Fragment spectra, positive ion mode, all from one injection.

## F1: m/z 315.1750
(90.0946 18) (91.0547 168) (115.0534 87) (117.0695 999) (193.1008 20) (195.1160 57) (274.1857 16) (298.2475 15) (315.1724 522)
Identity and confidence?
Ion formula probably C23H23O+. Estimated probability 0.78. tR 89 s.

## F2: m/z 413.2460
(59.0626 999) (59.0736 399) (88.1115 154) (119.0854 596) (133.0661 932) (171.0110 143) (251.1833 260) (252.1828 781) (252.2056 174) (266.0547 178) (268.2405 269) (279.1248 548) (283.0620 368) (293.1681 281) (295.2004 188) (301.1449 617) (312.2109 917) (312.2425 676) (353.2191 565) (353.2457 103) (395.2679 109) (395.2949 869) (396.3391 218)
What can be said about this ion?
Fragments with one fitting formula: 119.0854 C9H11+, 88.1115 C5H14N+. Formula: undetermined. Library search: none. tR 89 s.

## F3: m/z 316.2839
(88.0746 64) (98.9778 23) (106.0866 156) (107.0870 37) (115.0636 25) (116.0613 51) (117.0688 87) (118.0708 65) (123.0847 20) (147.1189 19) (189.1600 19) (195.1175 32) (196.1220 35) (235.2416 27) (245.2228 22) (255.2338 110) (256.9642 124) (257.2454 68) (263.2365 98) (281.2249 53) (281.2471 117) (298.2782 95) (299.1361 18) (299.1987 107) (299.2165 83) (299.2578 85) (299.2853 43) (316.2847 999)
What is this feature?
Losses from the precursor: NH3 to 299.2578, H2O + NH3 to 281.2471. Ion formula C18H38NO3+; adduct and structure open. tR 86 s.

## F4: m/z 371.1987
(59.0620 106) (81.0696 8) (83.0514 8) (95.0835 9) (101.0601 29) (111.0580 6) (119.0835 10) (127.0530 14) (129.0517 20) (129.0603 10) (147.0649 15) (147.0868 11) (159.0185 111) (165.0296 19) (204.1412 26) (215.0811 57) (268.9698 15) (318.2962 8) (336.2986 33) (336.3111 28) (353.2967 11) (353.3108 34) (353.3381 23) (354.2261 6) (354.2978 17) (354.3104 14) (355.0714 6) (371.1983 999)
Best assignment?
Fragments with one fitting formula: 101.0601 C5H9O2+, 81.0696 C6H9+. Formula: undetermined. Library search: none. tR 81 s.

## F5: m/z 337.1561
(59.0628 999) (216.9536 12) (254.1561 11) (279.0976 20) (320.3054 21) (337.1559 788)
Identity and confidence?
Ion formula probably C23H22NaO+. Another ion of the same compound would help confirm this. tR 94 s.

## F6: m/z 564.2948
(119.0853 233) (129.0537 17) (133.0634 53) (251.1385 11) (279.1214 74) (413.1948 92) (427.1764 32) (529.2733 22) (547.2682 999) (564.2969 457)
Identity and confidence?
Losses from the precursor: NH3 to 547.2682. Ion formula probably C33H42NO7+. Estimated probability 0.57. tR 92 s.

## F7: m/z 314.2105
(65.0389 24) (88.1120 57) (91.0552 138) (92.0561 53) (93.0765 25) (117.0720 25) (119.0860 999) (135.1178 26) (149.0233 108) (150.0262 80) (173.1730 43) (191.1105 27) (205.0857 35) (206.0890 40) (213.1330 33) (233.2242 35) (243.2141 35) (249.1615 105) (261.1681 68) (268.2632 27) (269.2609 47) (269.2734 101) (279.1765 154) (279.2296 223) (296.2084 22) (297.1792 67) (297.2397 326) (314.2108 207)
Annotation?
Fragments with one fitting formula: 119.0860 C9H11+, 91.0552 C7H7+, 88.1120 C5H14N+. Formula: undetermined. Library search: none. tR 80 s.

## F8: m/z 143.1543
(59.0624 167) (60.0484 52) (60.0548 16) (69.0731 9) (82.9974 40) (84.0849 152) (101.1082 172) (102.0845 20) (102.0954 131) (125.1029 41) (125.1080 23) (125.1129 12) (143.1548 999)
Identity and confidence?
Losses from the precursor: C3H6 to 101.1082. Ion formula probably C8H19N2+. Another ion of the same compound would help confirm this. tR 85 s.

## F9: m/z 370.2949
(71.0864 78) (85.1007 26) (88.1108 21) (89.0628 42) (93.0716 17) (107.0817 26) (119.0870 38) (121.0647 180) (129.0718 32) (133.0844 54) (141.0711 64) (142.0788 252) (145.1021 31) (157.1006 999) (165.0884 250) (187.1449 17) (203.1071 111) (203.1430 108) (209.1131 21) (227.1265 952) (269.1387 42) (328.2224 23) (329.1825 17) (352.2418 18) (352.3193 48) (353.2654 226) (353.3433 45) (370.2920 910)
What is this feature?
Fragments with one fitting formula: 157.1006 C12H13+, 71.0864 C5H11+. Ranked ion formulas (unconfirmed): C21H40NO4+, score 0.91. Top candidate: [M+NH4]+ of C21H36O4. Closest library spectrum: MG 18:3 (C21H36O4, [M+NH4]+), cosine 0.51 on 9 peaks; too weak to name it. tR 94 s.

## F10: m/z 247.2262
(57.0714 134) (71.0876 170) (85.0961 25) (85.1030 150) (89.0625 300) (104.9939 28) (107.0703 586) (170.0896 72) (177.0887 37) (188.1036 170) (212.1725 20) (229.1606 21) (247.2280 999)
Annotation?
Ion formula probably C14H31O3+. A better scan would help confirm this. tR 75 s.

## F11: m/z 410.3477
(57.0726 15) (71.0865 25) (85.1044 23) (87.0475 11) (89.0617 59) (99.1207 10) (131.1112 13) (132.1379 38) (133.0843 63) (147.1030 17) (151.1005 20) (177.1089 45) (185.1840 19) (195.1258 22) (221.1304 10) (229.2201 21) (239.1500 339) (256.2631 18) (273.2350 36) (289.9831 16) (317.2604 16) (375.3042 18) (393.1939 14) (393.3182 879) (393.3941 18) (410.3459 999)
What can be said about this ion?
Ion formula C21H48NO6+; adduct and structure open. A better scan would help confirm this. tR 84 s.

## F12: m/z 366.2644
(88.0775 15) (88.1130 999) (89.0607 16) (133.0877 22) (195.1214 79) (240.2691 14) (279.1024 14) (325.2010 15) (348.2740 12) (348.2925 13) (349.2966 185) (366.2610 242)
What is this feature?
Ion formula probably C21H36NO4+. Estimated probability 0.85. tR 89 s.

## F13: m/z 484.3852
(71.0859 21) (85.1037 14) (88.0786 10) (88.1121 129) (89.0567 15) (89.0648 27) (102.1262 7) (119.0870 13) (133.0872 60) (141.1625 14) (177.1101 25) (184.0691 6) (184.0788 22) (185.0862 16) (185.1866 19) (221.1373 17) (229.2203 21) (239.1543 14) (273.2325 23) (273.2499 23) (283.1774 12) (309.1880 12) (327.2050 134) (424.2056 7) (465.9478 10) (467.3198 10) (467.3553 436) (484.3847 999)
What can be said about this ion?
Ion formula C24H54NO8+; adduct and structure open. Likely class: Organooxygen compounds. A better scan would help confirm this. Estimated probability 0.91. tR 74 s.

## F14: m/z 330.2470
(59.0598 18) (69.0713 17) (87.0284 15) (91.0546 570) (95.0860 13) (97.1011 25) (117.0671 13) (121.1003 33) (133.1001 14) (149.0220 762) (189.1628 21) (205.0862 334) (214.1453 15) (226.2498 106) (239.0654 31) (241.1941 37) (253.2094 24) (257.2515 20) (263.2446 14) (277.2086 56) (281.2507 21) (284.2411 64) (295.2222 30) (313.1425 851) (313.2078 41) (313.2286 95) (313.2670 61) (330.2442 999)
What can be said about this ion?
Ion formula C18H36NO2S+; adduct and structure open. Much of the strong signal is not assigned to this ion. tR 89 s.

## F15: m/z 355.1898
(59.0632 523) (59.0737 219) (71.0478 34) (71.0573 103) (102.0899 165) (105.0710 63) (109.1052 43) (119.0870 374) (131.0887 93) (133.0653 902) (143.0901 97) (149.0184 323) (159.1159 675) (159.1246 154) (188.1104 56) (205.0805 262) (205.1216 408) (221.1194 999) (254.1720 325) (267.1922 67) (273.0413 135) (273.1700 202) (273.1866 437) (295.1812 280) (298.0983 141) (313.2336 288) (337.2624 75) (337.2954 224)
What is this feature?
Likely formula C22H26O4 ([M+H]+, ion C22H27O4+). tR 86 s.

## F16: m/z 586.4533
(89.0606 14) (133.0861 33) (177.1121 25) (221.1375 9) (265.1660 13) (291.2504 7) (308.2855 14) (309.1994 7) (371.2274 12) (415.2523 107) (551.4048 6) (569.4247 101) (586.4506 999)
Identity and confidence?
Losses from the precursor: NH3 to 569.4247. Tentatively CCCCCCCCCCCOCCOCCOCCOCCOCCOCCOCCOCCOCCO or a related isomer (C29H60O10, [M+NH4]+). Likely class: Organooxygen compounds. Estimated probability 0.50. tR 80 s.
Structure candidates for C29H60O10 [M+NH4]+, most likely first: 0.24 CCCCCCCCCCCOCCOCCOCCOCCOCCOCCOCCOCCOCCO; 0.05 CCCCCCCCCC(C)OCCOCCOCCOCCOCCOCCOCCOCCOCCO (in silico); 0.71 other

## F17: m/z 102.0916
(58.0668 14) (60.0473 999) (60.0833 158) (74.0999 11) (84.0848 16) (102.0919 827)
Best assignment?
Ion formula probably C5H12NO+. tR 83 s.

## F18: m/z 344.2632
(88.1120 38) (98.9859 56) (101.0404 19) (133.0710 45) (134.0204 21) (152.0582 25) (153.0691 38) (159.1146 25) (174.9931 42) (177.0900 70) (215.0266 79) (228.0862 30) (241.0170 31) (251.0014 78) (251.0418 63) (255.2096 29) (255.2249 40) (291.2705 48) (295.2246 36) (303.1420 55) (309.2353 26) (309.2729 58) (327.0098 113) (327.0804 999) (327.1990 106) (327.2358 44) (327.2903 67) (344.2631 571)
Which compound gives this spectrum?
Ion formula probably C19H38NO2S+. Much of the strong signal is not assigned to this ion. tR 81 s.

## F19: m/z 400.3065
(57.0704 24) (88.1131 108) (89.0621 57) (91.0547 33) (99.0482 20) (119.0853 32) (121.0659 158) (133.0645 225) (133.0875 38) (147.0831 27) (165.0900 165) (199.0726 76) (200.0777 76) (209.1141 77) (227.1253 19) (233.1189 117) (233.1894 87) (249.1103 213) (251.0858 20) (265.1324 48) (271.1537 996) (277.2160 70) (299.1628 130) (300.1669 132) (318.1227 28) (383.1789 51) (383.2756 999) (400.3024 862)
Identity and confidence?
Fragments with one fitting formula: 121.0659 C8H9O+, 88.1131 C5H14N+. Formula: undetermined. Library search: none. tR 74 s.

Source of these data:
Source: Homo sapiens
Treatment: BSA-oleic acid
Material: cells
Time: 24 hours
Genotype: mock
Method: positive mode QTOF
Dose: 200 uM
Strain: HuH-7_Lok
Medium: delipidated serum DMEM
Title: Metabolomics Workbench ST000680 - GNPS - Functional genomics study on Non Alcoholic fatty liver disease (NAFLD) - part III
Keywords: Metabolomics Workbench, ST000680, MS analysis
MassIVE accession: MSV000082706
